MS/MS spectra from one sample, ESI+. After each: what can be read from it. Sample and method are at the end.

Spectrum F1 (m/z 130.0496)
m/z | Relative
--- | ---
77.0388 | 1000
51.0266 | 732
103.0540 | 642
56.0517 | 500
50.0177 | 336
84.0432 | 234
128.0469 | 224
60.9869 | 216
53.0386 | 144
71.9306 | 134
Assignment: The ion is C5H8NO3+. Some main peaks are unassigned, so the spectrum may be mixed. Elutes at 25.3 min.

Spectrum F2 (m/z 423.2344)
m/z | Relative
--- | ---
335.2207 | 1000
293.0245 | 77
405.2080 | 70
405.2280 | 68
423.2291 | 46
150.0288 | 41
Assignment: Candidate ion formulas, none certain: C21H36NaO7+ (73% of fragment height). Elutes at 24.8 min.

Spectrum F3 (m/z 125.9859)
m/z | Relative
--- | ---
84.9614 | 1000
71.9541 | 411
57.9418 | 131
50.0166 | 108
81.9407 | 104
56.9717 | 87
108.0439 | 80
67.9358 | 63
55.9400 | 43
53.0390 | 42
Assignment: Reads as inorganic or metal-containing ion. Estimated probability 0.80. Elutes at 25.2 min.

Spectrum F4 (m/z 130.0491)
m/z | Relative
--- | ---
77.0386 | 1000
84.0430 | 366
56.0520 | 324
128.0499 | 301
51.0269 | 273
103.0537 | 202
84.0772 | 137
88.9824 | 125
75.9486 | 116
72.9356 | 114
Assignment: The ion is C5H8NO3+. Some main peaks are unassigned, so the spectrum may be mixed. Elutes at 25.4 min.

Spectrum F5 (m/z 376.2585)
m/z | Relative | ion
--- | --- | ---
376.2586 | 1000 | C21H34N3O3+ (precursor)
302.1861 | 209 | C17H24N3O2+ loss of C4H10O
292.2035 | 134 | 
275.1751 | 115 | C16H23N2O2+
293.1841 | 102 | C16H25N2O3+ loss of C5H9N
209.1281 | 102 | C11H17N2O2+
218.1259 | 54 | 
57.0717 | 45 | 
358.2475 | 32 | C21H32N3O2+ loss of H2O
208.1423 | 28 | 
Assignment: Tentatively CC(C)(C)C(=O)Nc1cc(NC(=O)C(C)(C)C)cc(NC(=O)C(C)(C)C)c1 (C21H33N3O3, [M+H]+). Estimated probability 0.69. Elutes at 25.1 min.
Possible structures for C21H33N3O3 [M+H]+ (probability): CC(C)(C)C(=O)Nc1cc(NC(=O)C(C)(C)C)cc(NC(=O)C(C)(C)C)c1: 0.69; something else: 0.31

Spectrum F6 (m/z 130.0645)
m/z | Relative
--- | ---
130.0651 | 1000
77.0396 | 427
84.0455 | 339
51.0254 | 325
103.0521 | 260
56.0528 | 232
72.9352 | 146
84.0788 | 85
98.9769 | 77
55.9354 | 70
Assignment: Ion formula probably C9H8N+. This spectrum alone may not be enough to confirm it. Elutes at 25.3 min.

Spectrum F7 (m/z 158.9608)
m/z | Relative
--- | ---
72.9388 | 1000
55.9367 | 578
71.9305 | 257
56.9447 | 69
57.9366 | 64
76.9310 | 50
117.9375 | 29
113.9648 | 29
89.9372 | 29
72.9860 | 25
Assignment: Reads as inorganic or metal-containing ion. Estimated probability 0.80. Elutes at 25.3 min.

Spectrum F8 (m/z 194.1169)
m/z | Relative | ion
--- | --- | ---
135.0434 | 1000 | C8H7O2+ loss of C3H9N
107.0509 | 563 | 
194.1150 | 307 | 
77.0410 | 286 | 
58.0673 | 94 | 
79.0539 | 67 | C6H7+
89.0400 | 46 | 
134.8919 | 25 | 
91.0564 | 21 | 
Assignment: Ion formula probably C11H16NO2+. This spectrum alone may not be enough to confirm it. Estimated probability 0.63. Elutes at 25.2 min.

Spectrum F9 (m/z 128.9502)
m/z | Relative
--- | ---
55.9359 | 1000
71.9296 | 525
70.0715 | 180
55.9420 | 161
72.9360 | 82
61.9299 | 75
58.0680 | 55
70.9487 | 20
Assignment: Reads as inorganic or metal-containing ion. Estimated probability 0.80. Elutes at 25.2 min.

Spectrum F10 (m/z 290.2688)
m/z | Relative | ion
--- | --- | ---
290.2680 | 1000 | C16H36NO3+ (precursor)
242.2467 | 917 | C15H32NO+ loss of CH4O2
88.0779 | 151 | 
272.2551 | 123 | 
118.0854 | 58 | C5H12NO2+
74.0653 | 24 | 
57.0729 | 21 | 
122.0813 | 21 | 
228.2308 | 19 | 
Assignment: C16H36NO3+; most likely C16H35NO3 as [M+H]+. No structure assigned. Class: Organonitrogen compounds. Estimated probability 0.80. Elutes at 25.3 min.
Possible structures for C16H35NO3 [M+H]+ (probability): N,N-bis(2-hydroxyethyl)dodecan-1-amine oxide, CCCCCCCCCCCC[N+]([O-])(CCO)CCO: 0.46; something else: 0.54

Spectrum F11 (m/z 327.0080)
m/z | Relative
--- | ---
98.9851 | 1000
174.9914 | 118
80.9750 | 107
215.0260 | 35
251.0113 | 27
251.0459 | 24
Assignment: Ion formula probably C9H19Cl3O4P+. Elutes at 25.3 min.

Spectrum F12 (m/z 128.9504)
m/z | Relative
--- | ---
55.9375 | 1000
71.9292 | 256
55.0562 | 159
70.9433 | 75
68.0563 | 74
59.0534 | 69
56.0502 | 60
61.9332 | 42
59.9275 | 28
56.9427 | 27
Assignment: Reads as inorganic or metal-containing ion. Estimated probability 0.80. Elutes at 25.3 min.

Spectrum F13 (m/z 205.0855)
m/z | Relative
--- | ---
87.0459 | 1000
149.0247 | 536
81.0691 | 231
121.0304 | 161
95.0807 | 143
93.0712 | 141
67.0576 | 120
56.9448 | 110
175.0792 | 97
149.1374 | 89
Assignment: Ion formula probably C12H13O3+. This spectrum alone may not be enough to confirm it. Some main peaks are unassigned, so the spectrum may be mixed. Elutes at 25.0 min.

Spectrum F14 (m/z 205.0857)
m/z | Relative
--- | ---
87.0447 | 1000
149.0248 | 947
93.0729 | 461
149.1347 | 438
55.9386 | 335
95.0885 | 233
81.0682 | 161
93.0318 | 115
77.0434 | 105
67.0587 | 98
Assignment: The ion is C12H13O3+. A better scan would help confirm this. Elutes at 25.2 min.

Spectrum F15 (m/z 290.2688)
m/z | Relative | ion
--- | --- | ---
290.2688 | 1000 | C16H36NO3+ (precursor)
242.2469 | 872 | C15H32NO+ loss of CH4O2
88.0783 | 170 | 
56.0520 | 57 | 
272.2650 | 54 | 
118.0833 | 29 | 
122.0789 | 28 | 
74.0628 | 24 | 
60.0492 | 22 | 
Assignment: C16H36NO3+; most likely C16H35NO3 as [M+H]+. No structure assigned. Class: Organonitrogen compounds. A better scan would help confirm this. Estimated probability 0.75. Elutes at 25.2 min.
Possible structures for C16H35NO3 [M+H]+ (probability): N,N-bis(2-hydroxyethyl)dodecan-1-amine oxide, CCCCCCCCCCCC[N+]([O-])(CCO)CCO: 0.42; something else: 0.58

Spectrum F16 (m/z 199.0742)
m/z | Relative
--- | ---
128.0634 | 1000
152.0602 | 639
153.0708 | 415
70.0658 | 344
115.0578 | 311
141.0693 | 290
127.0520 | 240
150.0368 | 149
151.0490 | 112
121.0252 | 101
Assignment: By mass alone: 70.0658 C4H8N+. Possible markers: 70.0658 (proline immonium). Elutes at 24.9 min.

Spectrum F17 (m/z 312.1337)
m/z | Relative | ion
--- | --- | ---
167.0587 | 1000 | C8H9NO3+•
266.1299 | 418 | C16H16N3O+ loss of CH2O2
140.0486 | 188 | C10H6N+
195.0520 | 126 | 
248.1215 | 63 | 
222.0977 | 60 | 
154.0647 | 37 | 
178.9094 | 36 | 
Assignment: C17H18N3O3+; most likely C17H17N3O3 as [M+H]+. No structure assigned. A better scan would help confirm this. Estimated probability 0.88. Elutes at 25.2 min.
Possible structures for C17H17N3O3 [M+H]+ (probability): CC(C)C(NC(=O)c1cc2c(cn1)[nH]c1ccccc12)C(=O)O: 0.43; something else: 0.57

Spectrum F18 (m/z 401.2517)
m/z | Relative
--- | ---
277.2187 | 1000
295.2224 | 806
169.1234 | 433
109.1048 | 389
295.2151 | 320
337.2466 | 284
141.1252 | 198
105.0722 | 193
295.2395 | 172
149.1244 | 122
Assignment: By mass alone: 169.1234 C10H17O2+. Elutes at 24.8 min.

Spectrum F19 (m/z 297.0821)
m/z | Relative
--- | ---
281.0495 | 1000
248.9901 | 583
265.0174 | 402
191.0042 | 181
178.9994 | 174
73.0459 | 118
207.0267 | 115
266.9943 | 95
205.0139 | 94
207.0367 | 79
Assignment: Reads as siloxane background ion. Estimated probability 0.95. Elutes at 25.3 min.

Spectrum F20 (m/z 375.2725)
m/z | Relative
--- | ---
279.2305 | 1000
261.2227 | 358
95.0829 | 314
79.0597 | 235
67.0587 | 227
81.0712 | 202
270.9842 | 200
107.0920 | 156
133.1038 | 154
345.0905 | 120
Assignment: Ion formula probably C20H39O6+. Elutes at 24.8 min.

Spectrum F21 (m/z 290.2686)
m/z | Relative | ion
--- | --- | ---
290.2696 | 1000 | C16H36NO3+ (precursor)
242.2480 | 894 | C15H32NO+ loss of CH4O2
88.0765 | 179 | C4H10NO+
272.2549 | 73 | 
104.0761 | 58 | 
122.0862 | 56 | 
56.0529 | 49 | 
77.0385 | 39 | C6H5+
118.0808 | 38 | 
58.0664 | 36 | 
Assignment: C16H36NO3+; most likely C16H35NO3 as [M+H]+. No structure assigned. Class: Organonitrogen compounds. A better scan would help confirm this. Estimated probability 0.84. Elutes at 25.3 min.
Possible structures for C16H35NO3 [M+H]+ (probability): N,N-bis(2-hydroxyethyl)dodecan-1-amine oxide, CCCCCCCCCCCC[N+]([O-])(CCO)CCO: 0.44; something else: 0.56

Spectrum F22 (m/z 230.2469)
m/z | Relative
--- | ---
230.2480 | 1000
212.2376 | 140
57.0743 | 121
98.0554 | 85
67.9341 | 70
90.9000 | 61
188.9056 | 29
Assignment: Ion formula probably C14H32NO+. Elutes at 25.1 min.

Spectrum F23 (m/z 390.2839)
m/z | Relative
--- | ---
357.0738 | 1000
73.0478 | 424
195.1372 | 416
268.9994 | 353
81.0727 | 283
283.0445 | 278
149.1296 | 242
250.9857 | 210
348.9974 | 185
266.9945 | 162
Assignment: The ion is C20H40NO6+. A better scan would help confirm this. Some main peaks are unassigned, so the spectrum may be mixed. Elutes at 25.0 min.

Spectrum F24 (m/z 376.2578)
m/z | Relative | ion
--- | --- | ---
376.2581 | 1000 | C21H34N3O3+ (precursor)
302.1863 | 243 | C17H24N3O2+ loss of C4H10O
292.2040 | 148 | 
293.1842 | 119 | C16H25N2O3+ loss of C5H9N
275.1757 | 118 | C16H23N2O2+
209.1285 | 106 | C11H17N2O2+
218.1277 | 59 | C12H16N3O+
57.0729 | 51 | 
358.2506 | 50 | C21H32N3O2+ loss of H2O
219.1130 | 33 | C12H15N2O2+
Assignment: Tentatively CC(C)(C)C(=O)Nc1cc(NC(=O)C(C)(C)C)cc(NC(=O)C(C)(C)C)c1 (C21H33N3O3, [M+H]+). Estimated probability 0.69. Elutes at 25.1 min.
Possible structures for C21H33N3O3 [M+H]+ (probability): CC(C)(C)C(=O)Nc1cc(NC(=O)C(C)(C)C)cc(NC(=O)C(C)(C)C)c1: 0.69; something else: 0.31

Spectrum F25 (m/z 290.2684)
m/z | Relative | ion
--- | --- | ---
242.2474 | 1000 | C15H32NO+ loss of CH4O2
290.2697 | 850 | C16H36NO3+ (precursor)
88.0763 | 189 | C4H10NO+
272.2643 | 68 | 
56.0538 | 62 | 
118.0863 | 53 | C5H12NO2+
122.0829 | 41 | 
74.0616 | 35 | 
228.2345 | 31 | 
57.0735 | 28 | 
Assignment: C16H36NO3+; most likely C16H35NO3 as [M+H]+. No structure assigned. Class: Organonitrogen compounds. Estimated probability 0.88. Elutes at 25.3 min.
Possible structures for C16H35NO3 [M+H]+ (probability): N,N-bis(2-hydroxyethyl)dodecan-1-amine oxide, CCCCCCCCCCCC[N+]([O-])(CCO)CCO: 0.49; something else: 0.51

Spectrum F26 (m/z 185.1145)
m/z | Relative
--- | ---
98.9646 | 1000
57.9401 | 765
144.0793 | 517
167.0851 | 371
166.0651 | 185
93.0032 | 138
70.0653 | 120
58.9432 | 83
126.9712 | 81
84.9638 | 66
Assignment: Reads as inorganic or metal-containing ion. Estimated probability 0.80. Elutes at 25.2 min.

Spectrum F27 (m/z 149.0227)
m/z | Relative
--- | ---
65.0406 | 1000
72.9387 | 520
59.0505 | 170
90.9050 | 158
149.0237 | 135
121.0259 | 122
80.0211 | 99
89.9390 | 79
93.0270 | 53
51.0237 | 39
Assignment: The ion is C8H5O3+. May be an in-source fragment. Some main peaks are unassigned, so the spectrum may be mixed. Elutes at 25.1 min.

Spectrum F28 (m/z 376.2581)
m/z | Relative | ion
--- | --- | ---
376.2578 | 1000 | C21H34N3O3+ (precursor)
302.1861 | 182 | C17H24N3O2+ loss of C4H10O
293.1864 | 103 | C16H25N2O3+ loss of C5H9N
209.1261 | 82 | 
275.1746 | 81 | C16H23N2O2+
292.2021 | 77 | C16H26N3O2+ loss of C5H8O
218.1282 | 40 | C12H16N3O+
57.0726 | 38 | 
358.2411 | 31 | 
219.1143 | 25 | C12H15N2O2+
Assignment: Tentatively CC(C)(C)C(=O)Nc1cc(NC(=O)C(C)(C)C)cc(NC(=O)C(C)(C)C)c1 (C21H33N3O3, [M+H]+). Class: Benzene and substituted derivatives. Estimated probability 0.69. Elutes at 25.0 min.
Possible structures for C21H33N3O3 [M+H]+ (probability): CC(C)(C)C(=O)Nc1cc(NC(=O)C(C)(C)C)cc(NC(=O)C(C)(C)C)c1: 0.69; something else: 0.31

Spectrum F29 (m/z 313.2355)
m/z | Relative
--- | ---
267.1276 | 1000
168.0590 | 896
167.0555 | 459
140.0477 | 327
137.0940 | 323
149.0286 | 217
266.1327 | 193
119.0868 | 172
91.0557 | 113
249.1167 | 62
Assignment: Ion formula probably C18H33O4+. A better scan would help confirm this. Some main peaks are unassigned, so the spectrum may be mixed. Elutes at 25.2 min.

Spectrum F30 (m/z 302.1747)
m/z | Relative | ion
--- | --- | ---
256.1707 | 1000 | C17H22NO+ loss of CH2O2
188.1124 | 398 | 
128.0611 | 294 | C10H8+•
212.0627 | 178 | 
172.1099 | 160 | 
55.9381 | 137 | 
143.0874 | 110 | 
200.0977 | 43 | 
200.1097 | 43 | 
156.8923 | 38 | 
Assignment: C18H24NO3+; most likely C18H23NO3 as [M+H]+. No structure assigned. Estimated probability 0.74. Elutes at 24.9 min.

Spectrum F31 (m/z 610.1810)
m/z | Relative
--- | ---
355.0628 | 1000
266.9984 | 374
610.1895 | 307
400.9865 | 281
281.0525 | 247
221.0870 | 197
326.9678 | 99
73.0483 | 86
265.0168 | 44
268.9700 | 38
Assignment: Reads as siloxane background ion. Estimated probability 0.95. Elutes at 25.0 min.

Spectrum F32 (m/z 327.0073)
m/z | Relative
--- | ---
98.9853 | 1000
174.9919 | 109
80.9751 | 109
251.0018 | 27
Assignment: Ion formula probably C9H19Cl3O4P+. Elutes at 25.0 min.

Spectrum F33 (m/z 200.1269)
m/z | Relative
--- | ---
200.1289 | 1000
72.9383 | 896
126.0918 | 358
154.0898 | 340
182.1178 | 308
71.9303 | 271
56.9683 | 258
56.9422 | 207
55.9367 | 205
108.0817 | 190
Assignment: Ion formula probably C10H18NO3+. Some main peaks are unassigned, so the spectrum may be mixed. Elutes at 25.0 min.

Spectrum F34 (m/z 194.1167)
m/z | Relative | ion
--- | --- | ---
135.0453 | 1000 | 
107.0504 | 826 | C7H7O+ loss of C4H9NO
77.0398 | 322 | C6H5+
194.1150 | 282 | 
58.0699 | 80 | 
134.8980 | 73 | 
134.9030 | 32 | 
80.0527 | 25 | 
Assignment: Ion formula probably C11H16NO2+. This spectrum alone may not be enough to confirm it. Estimated probability 0.68. Elutes at 25.0 min.

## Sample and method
Source given for the study: vinegar
Instrument: Agilent 5977B,  TripleTOF5600
Material: commercial vinegar
Study: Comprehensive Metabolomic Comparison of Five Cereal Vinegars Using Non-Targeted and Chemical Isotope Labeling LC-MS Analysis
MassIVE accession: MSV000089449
